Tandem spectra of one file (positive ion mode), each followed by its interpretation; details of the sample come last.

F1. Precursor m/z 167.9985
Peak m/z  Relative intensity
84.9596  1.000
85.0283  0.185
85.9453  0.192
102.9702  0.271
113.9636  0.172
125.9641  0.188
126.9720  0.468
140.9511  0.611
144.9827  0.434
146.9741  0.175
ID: Likely inorganic or metal-containing ion. (p = 0.80). Eluted at 17 s.

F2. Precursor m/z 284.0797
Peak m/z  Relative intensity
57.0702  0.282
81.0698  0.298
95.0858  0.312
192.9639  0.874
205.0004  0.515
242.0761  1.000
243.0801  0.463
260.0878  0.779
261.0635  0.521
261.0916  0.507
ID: Fragments with one fitting formula: 95.0858 C7H11+, 81.0698 C6H9+, 57.0702 C4H9+. Formula: undetermined. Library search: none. Eluted at 205 s.

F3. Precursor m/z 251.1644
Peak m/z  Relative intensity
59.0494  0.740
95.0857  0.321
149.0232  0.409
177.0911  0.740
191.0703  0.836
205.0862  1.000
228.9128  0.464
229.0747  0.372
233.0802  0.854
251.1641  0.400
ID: Best ion formula, uncertain: C15H23O3+. Much of the strong signal is not assigned to this ion. Eluted at 91 s.

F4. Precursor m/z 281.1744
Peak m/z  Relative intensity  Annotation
69.0700  0.322  C5H9+
81.0698  0.235  C6H9+
83.0854  0.281  C6H11+
95.0855  0.303  C7H11+
109.1012  0.277  C8H13+
119.0854  0.279  C9H11+
175.1481  0.261  C13H19+
226.9508  0.313
258.0916  1.000
267.0707  0.253
ID: The ion is C16H25O4+. (p = 1.00). Eluted at 32 s.

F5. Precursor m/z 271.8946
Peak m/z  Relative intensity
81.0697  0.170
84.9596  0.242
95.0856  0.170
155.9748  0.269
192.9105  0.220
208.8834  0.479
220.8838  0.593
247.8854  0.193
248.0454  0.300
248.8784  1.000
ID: Best ion formula, uncertain: C7HCl2NNaO3S+. Much of the strong signal is not assigned to this ion. Eluted at 19 s.

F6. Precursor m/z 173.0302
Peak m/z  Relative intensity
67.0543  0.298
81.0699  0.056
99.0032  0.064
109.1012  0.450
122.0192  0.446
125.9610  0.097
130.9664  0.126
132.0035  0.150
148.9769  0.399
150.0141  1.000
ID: Formula: undetermined. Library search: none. Eluted at 53 s.

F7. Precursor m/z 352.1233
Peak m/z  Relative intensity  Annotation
60.0447  0.182  C2H6NO+
112.0392  0.165  C5H6NO2+
150.0548  0.244  C8H8NO2+
151.0387  0.569  C8H7O3+
178.0501  0.369  C9H8NO3+
179.0340  1.000  C9H7O4+
182.0445  0.254  C8H8NO4+
196.0604  0.427
197.0448  0.177
316.1021  0.200  C13H18NO8+ (loss of 2 H2O)
ID: Tentatively N-Acetyl-9-O-acetylneuraminic acid, CC(=O)NC1C(O)CC(O)(C(=O)O)OC1C(O)C(O)COC(C)=O or a related isomer (C13H21NO10, [M+H]+). (p = 0.51). Eluted at 25 s.
Possible structures for C13H21NO10 [M+H]+ (probability): N-Acetyl-9-O-acetylneuraminic acid, CC(=O)NC1C(O)CC(O)(C(=O)O)OC1C(O)C(O)COC(C)=O: 38%; 7-O-Acetyl-N-acetylneuraminic acid, CC(=O)NC1C(O)CC(O)(C(=O)O)OC1C(OC(C)=O)C(O)CO: 7%; CC(=O)OCC(O)C(O)C1OC(O)(C(=O)O)CC(O)(C(C)=O)C1N: 4%; CC(=O)NC1C(OC(C)=O)CC(O)(C(=O)O)OC1C(O)C(O)CO: 4%; other: 47%

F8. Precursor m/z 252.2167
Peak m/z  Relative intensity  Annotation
59.0494  0.601  C3H7O+
73.0648  0.787  C4H9O+
80.9479  0.250
81.0698  0.244  C6H9+
87.0439  0.216  C4H7O2+
95.0855  0.233  C7H11+
126.0915  0.197
131.1066  0.246  C7H15O2+
207.1586  0.221  C10H23O4+ (loss of C2H7N)
212.1276  1.000
ID: Likely formula C12H26O4 ([M+NH4]+, ion C12H30NO4+). (p = 0.76). Eluted at 278 s.

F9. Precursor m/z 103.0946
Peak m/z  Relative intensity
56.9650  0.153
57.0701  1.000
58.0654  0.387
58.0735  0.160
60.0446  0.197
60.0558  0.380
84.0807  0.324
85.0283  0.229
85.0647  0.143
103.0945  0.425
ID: The ion is C5H12NO+. What was isolated is the M+1 isotope of that ion. (p = 0.98). Eluted at 253 s.

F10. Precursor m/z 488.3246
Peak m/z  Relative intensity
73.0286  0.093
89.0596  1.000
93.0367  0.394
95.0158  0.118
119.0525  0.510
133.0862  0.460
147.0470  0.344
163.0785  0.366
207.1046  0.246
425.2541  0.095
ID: Fragments with one fitting formula: 133.0862 C6H13O3+, 89.0596 C4H9O2+, 73.0286 C3H5O2+. Formula: undetermined. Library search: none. Eluted at 233 s.

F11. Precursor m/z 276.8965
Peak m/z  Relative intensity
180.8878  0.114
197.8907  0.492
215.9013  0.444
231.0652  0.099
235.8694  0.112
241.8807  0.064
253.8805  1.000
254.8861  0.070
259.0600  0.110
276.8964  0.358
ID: Likely inorganic or metal-containing ion. (p = 0.80). Eluted at 18 s.

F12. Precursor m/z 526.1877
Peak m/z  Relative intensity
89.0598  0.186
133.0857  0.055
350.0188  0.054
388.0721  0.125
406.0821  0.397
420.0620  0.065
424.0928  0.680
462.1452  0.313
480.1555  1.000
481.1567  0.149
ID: Fragments with one fitting formula: 133.0857 C6H13O3+, 89.0598 C4H9O2+. Formula: undetermined. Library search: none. Eluted at 256 s.

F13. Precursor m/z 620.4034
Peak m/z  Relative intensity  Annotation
87.0441  0.248  C4H7O2+
89.0596  1.000  C4H9O2+
93.0367  0.273  C3H9OS+
119.0522  0.365  C5H11OS+
133.0859  0.580  C6H13O3+
147.0470  0.279  C6H11O2S+
163.0783  0.226  C7H15O2S+
177.1118  0.161  C8H17O4+
207.1050  0.259  C9H19O3S+
620.3993  0.230  C28H62NO11S+ precursor
ID: Best ion formula, uncertain: C28H62NO11S+. The call may need more than this one scan. (p = 0.53). Eluted at 243 s.
Possible structures for C28H58O11S [M+NH4]+ (probability): CCCCCCCCCCCCCCOCCOCCOCCOCCOCCOCCOCCOS(=O)(=O)O: 32%; other: 68%

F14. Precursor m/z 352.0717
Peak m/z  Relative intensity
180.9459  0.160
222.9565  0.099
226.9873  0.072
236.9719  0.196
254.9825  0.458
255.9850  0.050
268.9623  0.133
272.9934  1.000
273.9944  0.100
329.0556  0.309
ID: Likely inorganic or metal-containing ion. (p = 0.80). Eluted at 35 s.

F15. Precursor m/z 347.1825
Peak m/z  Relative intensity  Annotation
81.0698  0.078  C6H9+
109.1010  0.212  C8H13+
145.1011  0.072  C11H13+
189.1637  0.085  C14H21+
195.0992  0.313  C9H16NaO3+
221.1171  0.065  C13H17O3+
249.1095  0.307  C12H18NaO4+ (loss of C6H10O)
316.2241  0.070
329.2092  0.143
347.1819  1.000  C18H28NaO5+ precursor
ID: Best ion formula, uncertain: C18H28NaO5+. (p = 0.80). Eluted at 362 s.

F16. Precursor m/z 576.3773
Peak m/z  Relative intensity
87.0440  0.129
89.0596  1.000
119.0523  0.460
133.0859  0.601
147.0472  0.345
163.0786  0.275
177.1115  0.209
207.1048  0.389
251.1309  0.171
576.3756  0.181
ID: Fragments with one fitting formula: 133.0859 C6H13O3+, 89.0596 C4H9O2+, 87.0440 C4H7O2+. Formula: undetermined. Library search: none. Eluted at 240 s.

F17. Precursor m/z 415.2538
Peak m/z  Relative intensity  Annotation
58.0653  0.158
87.0439  0.051  C4H7O2+
89.0597  1.000  C4H9O2+ (*CCOCCO)
95.0511  0.031
119.0864  0.048  C9H11+
133.0861  0.412  C6H13O3+ (*CCOCCOCCO)
177.1125  0.043  C8H17O4+ (*CCOCCOCCOCCO)
216.1231  0.043
312.1716  0.045
344.3051  0.042
ID: [M+H]+ of C18H38O10, probably Nonaethylene glycol, OCCOCCOCCOCCOCCOCCOCCOCCOCCO. Class: Organooxygen compounds. (p = 0.90). Eluted at 173 s.
Possible structures for C18H38O10 [M+H]+ (probability): Nonaethylene glycol, OCCOCCOCCOCCOCCOCCOCCOCCOCCO: 90%; other: 10%

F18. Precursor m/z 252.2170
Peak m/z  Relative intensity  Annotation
57.0338  0.123  C3H5O+
59.0494  0.312  C3H7O+
70.0651  0.193
73.0648  0.599  C4H9O+
81.0698  0.180  C6H9+
87.0439  0.201  C4H7O2+
95.0856  0.208  C7H11+
126.0912  0.143
131.1068  0.140  C7H15O2+
212.1279  1.000
ID: Likely formula C12H26O4 ([M+NH4]+, ion C12H30NO4+). (p = 0.76). Eluted at 377 s.

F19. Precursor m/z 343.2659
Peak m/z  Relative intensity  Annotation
67.0543  0.232  C5H7+
81.0699  0.381  C6H9+
83.0854  0.193  C6H11+
95.0159  1.000  C2H7O2S+
95.0853  0.325  C7H11+
102.0913  0.672
109.1011  0.388  C8H13+
118.0318  0.214
240.2321  0.340
325.2544  0.437
ID: Best ion formula, uncertain: C20H39O2S+. (p = 0.62). Eluted at 321 s.
Possible structures for C20H38O2S [M+H]+ (probability): CCCCCC=CCC=CCCCCCCCCS(=O)CCO (in silico): 16%; other: 84%

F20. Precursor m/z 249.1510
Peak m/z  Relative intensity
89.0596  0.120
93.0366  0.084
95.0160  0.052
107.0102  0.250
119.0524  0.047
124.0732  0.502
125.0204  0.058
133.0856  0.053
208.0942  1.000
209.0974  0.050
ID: Fragments with one fitting formula: 133.0856 C6H13O3+, 89.0596 C4H9O2+. Formula: undetermined. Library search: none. Eluted at 209 s.

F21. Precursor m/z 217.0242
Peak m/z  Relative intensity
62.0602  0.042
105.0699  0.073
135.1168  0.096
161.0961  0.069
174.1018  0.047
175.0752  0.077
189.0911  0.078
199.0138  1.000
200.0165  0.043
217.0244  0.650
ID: Neutral losses: H2O to 199.0138. Formula: undetermined. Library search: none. Eluted at 12 s.

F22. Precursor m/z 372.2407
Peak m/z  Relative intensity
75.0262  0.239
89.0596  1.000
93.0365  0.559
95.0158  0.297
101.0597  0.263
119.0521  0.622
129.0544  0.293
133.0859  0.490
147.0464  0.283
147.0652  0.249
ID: Fragments with one fitting formula: 147.0652 C6H11O4+, 133.0859 C6H13O3+, 129.0544 C6H9O3+, 101.0597 C5H9O2+, 89.0596 C4H9O2+. Formula: undetermined. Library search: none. Eluted at 223 s.

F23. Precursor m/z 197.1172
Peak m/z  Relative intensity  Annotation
109.0647  0.160  C7H9O+ (loss of C4H8O2)
125.0232  0.406  C6H5O3+ (loss of C5H12)
125.0596  0.314  C7H9O2+ (loss of C4H8O)
137.0596  0.445  C8H9O2+ (loss of C3H8O)
139.0389  0.336  C7H7O3+ (loss of C4H10)
139.0752  0.231  C8H11O2+ (loss of C3H6O)
142.0498  0.426
153.0908  1.000  C9H13O2+ (loss of C2H4O)
180.1016  0.286
181.0857  0.518  C10H13O3+ (loss of CH4)
ID: Likely formula C11H16O3 ([M+H]+, ion C11H17O3+). (p = 0.87). Eluted at 222 s.

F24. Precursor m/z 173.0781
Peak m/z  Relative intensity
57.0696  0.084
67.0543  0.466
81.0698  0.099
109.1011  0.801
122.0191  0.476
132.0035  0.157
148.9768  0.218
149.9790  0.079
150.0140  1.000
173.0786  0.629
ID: Best ion formula, uncertain: C6H14NaO4+. The call may need more than this one scan. Much of the strong signal is not assigned to this ion. Eluted at 189 s.

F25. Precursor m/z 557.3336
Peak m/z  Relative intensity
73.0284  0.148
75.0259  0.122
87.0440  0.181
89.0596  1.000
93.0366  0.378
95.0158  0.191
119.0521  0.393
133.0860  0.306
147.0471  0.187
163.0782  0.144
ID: Fragments with one fitting formula: 133.0860 C6H13O3+, 89.0596 C4H9O2+, 87.0440 C4H7O2+, 73.0284 C3H5O2+. Formula: undetermined. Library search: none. Eluted at 244 s.

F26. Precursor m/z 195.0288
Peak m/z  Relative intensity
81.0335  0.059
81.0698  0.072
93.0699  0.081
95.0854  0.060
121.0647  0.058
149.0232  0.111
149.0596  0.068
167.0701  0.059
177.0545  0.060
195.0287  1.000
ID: Best ion formula, uncertain: C9H7O5+. Eluted at 8 s.

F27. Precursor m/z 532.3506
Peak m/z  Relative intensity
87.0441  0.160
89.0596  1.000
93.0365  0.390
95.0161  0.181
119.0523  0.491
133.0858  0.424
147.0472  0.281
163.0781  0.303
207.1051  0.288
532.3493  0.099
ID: Fragments with one fitting formula: 133.0858 C6H13O3+, 89.0596 C4H9O2+, 87.0441 C4H7O2+. Formula: undetermined. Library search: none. Eluted at 238 s.

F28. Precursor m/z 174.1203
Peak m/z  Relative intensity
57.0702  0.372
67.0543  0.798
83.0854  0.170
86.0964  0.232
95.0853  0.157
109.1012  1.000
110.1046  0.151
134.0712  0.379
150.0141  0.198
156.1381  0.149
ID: Formula: undetermined. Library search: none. Eluted at 195 s.

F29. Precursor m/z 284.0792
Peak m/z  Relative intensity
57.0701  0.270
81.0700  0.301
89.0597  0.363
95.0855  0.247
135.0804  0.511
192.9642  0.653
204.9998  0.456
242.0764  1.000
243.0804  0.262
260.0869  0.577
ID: Fragments with one fitting formula: 135.0804 C9H11O+, 95.0855 C7H11+, 89.0597 C4H9O2+, 81.0700 C6H9+, 57.0701 C4H9+. Formula: undetermined. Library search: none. Eluted at 267 s.

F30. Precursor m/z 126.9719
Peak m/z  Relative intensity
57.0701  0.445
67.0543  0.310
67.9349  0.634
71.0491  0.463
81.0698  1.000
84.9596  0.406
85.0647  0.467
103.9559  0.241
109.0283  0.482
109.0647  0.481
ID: Reads as chromium adduct ion (CrC2H5NO2+). (p = 0.77). Eluted at 17 s.

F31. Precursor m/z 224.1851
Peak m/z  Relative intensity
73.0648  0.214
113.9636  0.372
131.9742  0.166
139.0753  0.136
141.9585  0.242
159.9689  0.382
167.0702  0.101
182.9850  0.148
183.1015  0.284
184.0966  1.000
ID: Best ion formula, uncertain: C10H26NO4+. The call may need more than this one scan. Much of the strong signal is not assigned to this ion. Eluted at 321 s.

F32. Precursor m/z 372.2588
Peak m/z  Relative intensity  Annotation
57.0702  0.091  C4H9+
71.0856  0.173  C5H11+
89.0596  1.000  C4H9O2+
101.0599  0.328  C5H9O2+
111.0438  0.322  C6H7O2+
129.0544  0.715  C6H9O3+
133.0858  0.918  C6H13O3+
147.0650  0.669  C6H11O4+
177.1123  0.246  C8H17O4+
327.2002  0.451  C14H31O8+ (loss of C2H7N)
ID: Best ion formula, uncertain: C16H38NO8+. The call may need more than this one scan. (p = 0.72). Eluted at 123 s.
Possible structures for C16H34O8 [M+NH4]+ (probability): CCOCCOCCOCCOCCOCCOCCOCCO: 45%; other: 55%

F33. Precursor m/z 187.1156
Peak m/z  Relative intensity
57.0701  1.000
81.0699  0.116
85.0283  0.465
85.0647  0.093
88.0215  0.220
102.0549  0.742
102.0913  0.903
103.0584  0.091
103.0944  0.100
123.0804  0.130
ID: Likely formula C9H15NO3 ([M+H]+, ion C9H16NO3+). What was isolated is the M+1 isotope of that ion. (p = 0.77). Eluted at 319 s.

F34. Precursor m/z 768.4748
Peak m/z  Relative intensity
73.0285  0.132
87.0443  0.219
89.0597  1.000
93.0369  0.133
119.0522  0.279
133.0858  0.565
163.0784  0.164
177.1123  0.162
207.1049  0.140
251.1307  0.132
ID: Fragments with one fitting formula: 133.0858 C6H13O3+, 89.0597 C4H9O2+, 87.0443 C4H7O2+, 73.0285 C3H5O2+. Formula: undetermined. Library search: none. Eluted at 254 s.

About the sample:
Instrument: Q Exactive
Run type: blank
Method: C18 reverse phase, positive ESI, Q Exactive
Project: Chemical and Genetic Fungal Diversity
MassIVE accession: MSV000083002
